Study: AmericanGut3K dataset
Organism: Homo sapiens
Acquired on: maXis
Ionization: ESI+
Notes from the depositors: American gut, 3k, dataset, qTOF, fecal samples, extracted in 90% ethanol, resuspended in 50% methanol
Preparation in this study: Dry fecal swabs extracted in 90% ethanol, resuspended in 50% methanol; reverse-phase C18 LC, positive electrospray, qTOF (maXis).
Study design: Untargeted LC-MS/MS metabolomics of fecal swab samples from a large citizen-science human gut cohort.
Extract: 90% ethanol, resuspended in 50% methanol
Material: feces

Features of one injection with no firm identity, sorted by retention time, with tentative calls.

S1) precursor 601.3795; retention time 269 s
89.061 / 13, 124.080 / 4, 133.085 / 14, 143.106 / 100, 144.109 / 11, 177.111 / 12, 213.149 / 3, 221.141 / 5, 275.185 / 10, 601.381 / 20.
Assigned ions: 275.185 C14H27O5+, 143.106 C8H15O2+, 133.085 C6H13O3+. Tentative composition C28H57O13+.
Ranked candidates for C28H56O13 [M+H]+: CCCCCC(=O)OCCOCCOCCOCCOCCOCCOCCOCCOCCOCCOCCO (0.48) | other (0.52)

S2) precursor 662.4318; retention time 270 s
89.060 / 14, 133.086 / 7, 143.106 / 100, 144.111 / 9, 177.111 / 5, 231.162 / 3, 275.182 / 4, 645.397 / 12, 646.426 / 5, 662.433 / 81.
Assigned ions: 143.106 C8H15O2+, 133.086 C6H13O3+, 89.060 C4H9O2+. Likely CCCCCC(=O)OCCOCCOCCOCCOCCOCCOCCOCCOCCOCCOCCOCCO (C30H60O14, [M+NH4]+). Class: Fatty Acyls.
Ranked candidates for C30H60O14 [M+NH4]+: CCCCCC(=O)OCCOCCOCCOCCOCCOCCOCCOCCOCCOCCOCCOCCO (0.71) | other (0.29)

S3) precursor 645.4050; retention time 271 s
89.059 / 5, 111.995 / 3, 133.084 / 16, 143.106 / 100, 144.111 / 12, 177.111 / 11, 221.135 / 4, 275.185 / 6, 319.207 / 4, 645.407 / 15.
Assigned ions: 275.185 C14H27O5+, 143.106 C8H15O2+. Tentatively CCCCCC(=O)OCCOCCOCCOCCOCCOCCOCCOCCOCCOCCOCCOCCO (C30H60O14, [M+H]+).
Ranked candidates for C30H60O14 [M+H]+: CCCCCC(=O)OCCOCCOCCOCCOCCOCCOCCOCCOCCOCCOCCOCCO (0.58) | other (0.42)

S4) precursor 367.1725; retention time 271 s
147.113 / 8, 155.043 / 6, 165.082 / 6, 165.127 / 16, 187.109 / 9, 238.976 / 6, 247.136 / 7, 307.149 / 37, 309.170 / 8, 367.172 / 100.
Assigned ions: 307.149 C15H24NaO5+, 187.109 C11H16NaO+, 165.127 C11H17O+. Tentative composition C17H28NaO7+.

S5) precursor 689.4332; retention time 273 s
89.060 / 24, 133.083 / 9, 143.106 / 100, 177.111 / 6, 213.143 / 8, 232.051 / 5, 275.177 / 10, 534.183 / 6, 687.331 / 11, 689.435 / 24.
Tentative composition C32H65O15+. This ion alone may not settle the call.

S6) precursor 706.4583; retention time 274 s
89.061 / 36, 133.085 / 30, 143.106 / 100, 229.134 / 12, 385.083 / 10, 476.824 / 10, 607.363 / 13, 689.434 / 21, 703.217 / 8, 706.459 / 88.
Tentative composition C32H68NO15+. A better scan would help confirm this.

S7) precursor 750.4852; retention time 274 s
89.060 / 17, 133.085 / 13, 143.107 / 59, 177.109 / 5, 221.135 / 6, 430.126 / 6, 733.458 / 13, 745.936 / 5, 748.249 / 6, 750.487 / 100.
Tentative composition C34H72NO16+. A better scan would help confirm this.
Ranked candidates for C34H68O16 [M+NH4]+: CCCCCC(=O)OCCOCCOCCOCCOCCOCCOCCOCCOCCOCCOCCOCCOCCOCCO (in silico) (0.13) | other (0.87)

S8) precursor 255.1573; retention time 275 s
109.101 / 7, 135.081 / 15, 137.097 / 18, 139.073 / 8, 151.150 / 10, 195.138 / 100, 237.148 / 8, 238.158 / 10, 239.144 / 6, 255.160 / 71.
Small ions: 109.101 C8H13+.

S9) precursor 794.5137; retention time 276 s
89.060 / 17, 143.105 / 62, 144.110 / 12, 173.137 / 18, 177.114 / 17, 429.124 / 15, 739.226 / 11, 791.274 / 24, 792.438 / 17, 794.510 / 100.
Small ions: 89.060 C4H9O2+. Possible markers: 89.060 (polyethylene glycol unit).

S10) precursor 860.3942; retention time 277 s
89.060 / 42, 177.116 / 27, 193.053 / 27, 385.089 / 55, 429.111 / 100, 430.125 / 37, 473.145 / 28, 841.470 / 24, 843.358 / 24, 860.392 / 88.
Small ions: 89.060 C4H9O2+. Possible markers: 89.060 (polyethylene glycol unit).

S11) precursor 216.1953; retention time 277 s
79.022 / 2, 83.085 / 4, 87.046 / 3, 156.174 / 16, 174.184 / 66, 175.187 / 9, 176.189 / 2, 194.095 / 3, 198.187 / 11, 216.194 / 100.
Likely formula C12H25NO2 ([M+H]+, ion C12H26NO2+). A better scan would help confirm this.
Ranked candidates for C12H25NO2 [M+H]+: CC(=O)NCCCCCCCCCCO (in silico) (0.13) | CCCCCCCCN(CCO)C(C)=O (in silico) (0.04) | other (0.83)

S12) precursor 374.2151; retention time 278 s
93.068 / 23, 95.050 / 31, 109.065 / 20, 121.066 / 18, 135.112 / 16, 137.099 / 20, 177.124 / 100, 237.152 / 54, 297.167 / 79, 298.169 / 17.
The ion is C18H32NO7+. A better scan would help confirm this. Some main peaks are unassigned, so the spectrum may be mixed.

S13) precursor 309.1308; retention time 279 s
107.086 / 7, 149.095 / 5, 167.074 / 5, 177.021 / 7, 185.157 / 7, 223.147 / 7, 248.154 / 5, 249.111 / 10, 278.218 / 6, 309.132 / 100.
Tentative composition C14H22NaO6+. A better scan would help confirm this.

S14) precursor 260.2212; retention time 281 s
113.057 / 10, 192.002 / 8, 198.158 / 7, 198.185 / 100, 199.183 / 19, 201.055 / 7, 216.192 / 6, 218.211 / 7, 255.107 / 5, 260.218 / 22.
Likely formula C14H29NO3 ([M+H]+, ion C14H30NO3+). A better scan would help confirm this.
Ranked candidates for C14H29NO3 [M+H]+: N-[2-(2-hydroxyethoxy)ethyl]-N-octylacetamide, CCCCCCCCN(CCOCCO)C(C)=O (0.33) | other (0.67)

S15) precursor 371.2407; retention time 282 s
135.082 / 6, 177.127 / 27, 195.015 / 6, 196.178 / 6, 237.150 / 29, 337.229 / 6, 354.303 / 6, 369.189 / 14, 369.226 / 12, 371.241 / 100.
No annotation.

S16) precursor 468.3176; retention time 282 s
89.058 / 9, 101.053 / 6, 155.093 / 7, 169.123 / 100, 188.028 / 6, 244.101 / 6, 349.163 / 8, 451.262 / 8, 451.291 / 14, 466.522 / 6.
Precursor loses NH3 to 451.291. Small ions: 169.123 C10H17O2+.

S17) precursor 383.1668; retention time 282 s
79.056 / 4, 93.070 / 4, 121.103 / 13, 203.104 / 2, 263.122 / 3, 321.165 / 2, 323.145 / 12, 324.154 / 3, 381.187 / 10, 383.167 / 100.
Tentative composition C17H28NaO8+. A better scan would help confirm this.

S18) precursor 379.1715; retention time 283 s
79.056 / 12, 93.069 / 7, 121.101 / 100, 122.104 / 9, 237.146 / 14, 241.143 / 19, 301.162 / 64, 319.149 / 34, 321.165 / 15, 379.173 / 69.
Likely formula C18H28O7 ([M+Na]+, ion C18H28NaO7+). A better scan would help confirm this.

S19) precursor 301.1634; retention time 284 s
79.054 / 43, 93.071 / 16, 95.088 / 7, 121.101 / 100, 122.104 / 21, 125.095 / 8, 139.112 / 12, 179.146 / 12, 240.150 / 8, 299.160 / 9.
Likely formula C15H24O6 ([M+H]+, ion C15H25O6+). A better scan would help confirm this.

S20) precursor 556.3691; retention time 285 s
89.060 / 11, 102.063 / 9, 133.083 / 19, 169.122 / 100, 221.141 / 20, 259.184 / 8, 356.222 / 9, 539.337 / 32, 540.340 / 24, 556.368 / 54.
Small ions: 89.060 C4H9O2+.

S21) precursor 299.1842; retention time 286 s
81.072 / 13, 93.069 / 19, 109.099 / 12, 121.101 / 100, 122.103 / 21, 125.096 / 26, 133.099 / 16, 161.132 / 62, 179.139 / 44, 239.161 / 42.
Likely formula C16H26O5 ([M+H]+, ion C16H27O5+). A better scan would help confirm this.
Ranked candidates for C16H26O5 [M+H]+: Artemether, COC1OC2OC3(C)CCC4C(C)CCC(C1C)C24OO3 (0.31) | COC1OC2OC3(C)OC24C(CC3O)C(C)CCC4C1C (0.13) | COC1OC(OC(C)=O)C23OCCC2C(C)CCC3C1C (0.13) | other (0.43)

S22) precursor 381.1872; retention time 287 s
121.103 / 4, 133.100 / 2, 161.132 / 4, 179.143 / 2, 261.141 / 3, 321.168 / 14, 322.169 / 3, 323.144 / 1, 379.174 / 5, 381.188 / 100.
Main product ions: 179.143 C12H19O+, 161.132 C12H17+, 133.100 C10H13+. Tentative composition C18H30NaO7+.

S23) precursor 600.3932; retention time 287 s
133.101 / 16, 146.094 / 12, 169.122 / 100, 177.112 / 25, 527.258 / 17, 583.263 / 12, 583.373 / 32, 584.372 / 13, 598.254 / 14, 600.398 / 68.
Small ions: 133.101 C10H13+.

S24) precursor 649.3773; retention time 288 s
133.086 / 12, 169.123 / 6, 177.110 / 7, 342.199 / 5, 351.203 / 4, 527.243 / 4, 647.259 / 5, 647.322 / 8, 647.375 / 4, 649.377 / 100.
Small ions: 169.123 C10H17O2+.

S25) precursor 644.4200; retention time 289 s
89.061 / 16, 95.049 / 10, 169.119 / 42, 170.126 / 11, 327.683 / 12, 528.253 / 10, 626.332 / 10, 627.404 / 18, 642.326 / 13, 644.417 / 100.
Small ions: 95.049 C6H7O+.

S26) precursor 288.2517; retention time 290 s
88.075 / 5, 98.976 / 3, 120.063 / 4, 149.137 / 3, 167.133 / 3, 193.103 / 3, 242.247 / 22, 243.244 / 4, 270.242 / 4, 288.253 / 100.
Fragment formulas: 242.247 C15H32NO+, 88.075 C4H10NO+. [M+H]+ of C16H33NO3; a weak lead is CCCCCCCCCCCCCNC(CO)C(=O)O or something close to it. Class: Carboxylic acids and derivatives.

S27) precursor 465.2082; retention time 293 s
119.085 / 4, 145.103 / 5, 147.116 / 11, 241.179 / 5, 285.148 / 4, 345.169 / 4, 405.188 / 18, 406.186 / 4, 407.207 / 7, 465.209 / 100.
Tentative composition C22H34NaO9+. A better scan would help confirm this.

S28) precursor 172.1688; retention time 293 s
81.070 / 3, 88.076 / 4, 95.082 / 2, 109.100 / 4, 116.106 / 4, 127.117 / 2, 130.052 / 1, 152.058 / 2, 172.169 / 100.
Assigned ions: 116.106 C6H14NO+, 88.076 C4H10NO+, 81.070 C6H9+. Likely formula C10H21NO ([M+H]+, ion C10H22NO+).
Ranked candidates for C10H21NO [M+H]+: Decanamide, CCCCCCCCCC(N)=O (0.19) | other (0.81)

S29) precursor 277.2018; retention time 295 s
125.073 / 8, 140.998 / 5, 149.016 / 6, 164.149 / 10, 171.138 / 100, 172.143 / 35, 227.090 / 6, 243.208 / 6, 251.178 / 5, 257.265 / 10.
Tentative composition C14H29O5+. A better scan would help confirm this.

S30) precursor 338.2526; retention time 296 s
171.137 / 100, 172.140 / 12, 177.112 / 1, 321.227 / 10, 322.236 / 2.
Fragment formulas: 321.227 C16H33O6+, 171.137 C10H19O2+. Likely 2-[2-[2-(2-hydroxyethoxy)ethoxy]ethoxy]ethyl octanoate, CCCCCCCC(=O)OCCOCCOCCOCCO (C16H32O6, [M+NH4]+).
Ranked candidates for C16H32O6 [M+NH4]+: 2-[2-[2-(2-hydroxyethoxy)ethoxy]ethoxy]ethyl octanoate, CCCCCCCC(=O)OCCOCCOCCOCCO (0.70) | CCCCC(CC)C(=O)OCCOCCOCCOCCO (0.04) | other (0.26)
